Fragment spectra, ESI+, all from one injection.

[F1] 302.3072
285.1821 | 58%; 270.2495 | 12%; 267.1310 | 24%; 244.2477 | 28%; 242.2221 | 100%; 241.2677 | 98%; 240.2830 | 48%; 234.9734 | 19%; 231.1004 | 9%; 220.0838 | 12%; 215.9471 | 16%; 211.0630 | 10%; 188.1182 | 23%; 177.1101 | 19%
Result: The ion is C18H40NO2+. Much of the strong signal is not assigned to this ion. Observed at 1834 s.

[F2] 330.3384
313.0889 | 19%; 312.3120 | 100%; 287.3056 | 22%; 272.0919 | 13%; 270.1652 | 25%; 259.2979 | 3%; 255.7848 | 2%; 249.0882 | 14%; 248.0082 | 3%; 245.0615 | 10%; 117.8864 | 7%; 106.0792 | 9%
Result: Ion formula probably C20H44NO2+. Much of the strong signal is not assigned to this ion. Observed at 1834 s.

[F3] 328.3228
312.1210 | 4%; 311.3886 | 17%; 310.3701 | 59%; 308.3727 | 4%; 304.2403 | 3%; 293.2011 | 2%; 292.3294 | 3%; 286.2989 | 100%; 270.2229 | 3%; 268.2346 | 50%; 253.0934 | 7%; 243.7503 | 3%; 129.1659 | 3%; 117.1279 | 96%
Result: The ion is C20H42NO2+. Much of the strong signal is not assigned to this ion. Observed at 1836 s.

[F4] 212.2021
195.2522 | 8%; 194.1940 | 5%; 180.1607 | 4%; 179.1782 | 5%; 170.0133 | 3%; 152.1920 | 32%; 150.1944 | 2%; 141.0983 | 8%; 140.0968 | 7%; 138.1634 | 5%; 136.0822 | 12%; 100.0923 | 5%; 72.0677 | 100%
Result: Ion formula probably C13H26NO+. This scan alone may not settle the call. Much of the strong signal is not assigned to this ion. Observed at 1837 s.

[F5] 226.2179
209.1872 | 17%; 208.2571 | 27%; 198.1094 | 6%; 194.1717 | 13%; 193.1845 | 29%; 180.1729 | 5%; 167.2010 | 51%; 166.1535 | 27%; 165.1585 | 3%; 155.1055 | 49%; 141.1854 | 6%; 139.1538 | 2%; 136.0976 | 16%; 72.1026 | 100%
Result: Ion formula probably C14H28NO+. This scan alone may not settle the call. Much of the strong signal is not assigned to this ion. Observed at 1837 s.

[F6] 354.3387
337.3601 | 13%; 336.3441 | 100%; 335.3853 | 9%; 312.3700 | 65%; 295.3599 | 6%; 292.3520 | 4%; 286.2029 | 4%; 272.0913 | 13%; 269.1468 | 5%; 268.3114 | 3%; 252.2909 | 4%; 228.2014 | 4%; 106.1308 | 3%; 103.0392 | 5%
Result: The ion is C22H44NO2+. This scan alone may not settle the call. Much of the strong signal is not assigned to this ion. Observed at 1838 s.

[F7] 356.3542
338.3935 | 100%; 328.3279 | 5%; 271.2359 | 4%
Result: The ion is C22H46NO2+. Much of the strong signal is not assigned to this ion. Observed at 1839 s.

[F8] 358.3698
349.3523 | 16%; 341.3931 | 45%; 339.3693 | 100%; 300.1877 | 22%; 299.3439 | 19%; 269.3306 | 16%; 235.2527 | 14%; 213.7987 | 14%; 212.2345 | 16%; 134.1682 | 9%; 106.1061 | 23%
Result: Ion formula probably C22H48NO2+. Observed at 1839 s.

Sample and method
Species: Homo sapiens
Instrument: LTQ Orbitrap Velos
Sample metadata: treatment: viral protein NSP12 plasmid; strain: HEK293T; time: 48 h; material: cells
Dataset: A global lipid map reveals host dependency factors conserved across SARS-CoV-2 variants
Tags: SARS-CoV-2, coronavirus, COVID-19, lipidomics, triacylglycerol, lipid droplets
